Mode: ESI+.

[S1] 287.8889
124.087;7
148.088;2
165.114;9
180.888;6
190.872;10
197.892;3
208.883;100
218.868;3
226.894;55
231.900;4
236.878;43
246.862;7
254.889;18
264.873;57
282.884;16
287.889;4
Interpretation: Likely inorganic or metal-containing ion. RT = 849 s

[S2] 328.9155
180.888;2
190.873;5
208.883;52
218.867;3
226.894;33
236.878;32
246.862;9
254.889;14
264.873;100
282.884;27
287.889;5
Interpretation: Likely inorganic or metal-containing ion. RT = 849 s

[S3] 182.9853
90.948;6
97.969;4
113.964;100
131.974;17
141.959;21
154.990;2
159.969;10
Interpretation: Likely inorganic or metal-containing ion. RT = 849 s

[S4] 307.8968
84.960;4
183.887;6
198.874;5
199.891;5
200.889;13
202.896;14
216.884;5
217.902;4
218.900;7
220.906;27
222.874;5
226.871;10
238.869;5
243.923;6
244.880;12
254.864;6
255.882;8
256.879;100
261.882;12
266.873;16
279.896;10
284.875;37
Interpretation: Likely inorganic or metal-containing ion. RT = 849 s

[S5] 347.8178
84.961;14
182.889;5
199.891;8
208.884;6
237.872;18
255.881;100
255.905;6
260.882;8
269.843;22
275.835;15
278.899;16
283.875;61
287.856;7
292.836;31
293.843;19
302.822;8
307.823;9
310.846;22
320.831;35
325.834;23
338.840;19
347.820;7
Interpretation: Likely inorganic or metal-containing ion. RT = 850 s

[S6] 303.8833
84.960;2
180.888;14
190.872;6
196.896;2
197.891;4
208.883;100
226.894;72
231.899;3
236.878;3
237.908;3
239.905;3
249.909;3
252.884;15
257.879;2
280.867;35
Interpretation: Likely inorganic or metal-containing ion. RT = 850 s

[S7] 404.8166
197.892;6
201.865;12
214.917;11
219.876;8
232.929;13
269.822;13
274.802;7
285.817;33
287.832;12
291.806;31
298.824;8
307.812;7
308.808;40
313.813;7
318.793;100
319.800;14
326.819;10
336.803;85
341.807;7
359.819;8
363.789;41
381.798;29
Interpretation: Likely inorganic or metal-containing ion. RT = 851 s

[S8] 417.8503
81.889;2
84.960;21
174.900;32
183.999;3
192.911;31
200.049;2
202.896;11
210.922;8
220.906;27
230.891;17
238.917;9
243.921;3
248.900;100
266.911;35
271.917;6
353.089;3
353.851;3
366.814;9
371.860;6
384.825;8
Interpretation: Likely inorganic or metal-containing ion. RT = 851 s

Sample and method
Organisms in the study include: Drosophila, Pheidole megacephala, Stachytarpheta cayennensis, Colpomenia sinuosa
MS platform: Q Exactive
This injection: method: C18 reverse phase, positive mode, Q Exactive; latitude and longitude as deposited: 21.63 N, 158.04 W; extract: methanol-water (7:3)
Study: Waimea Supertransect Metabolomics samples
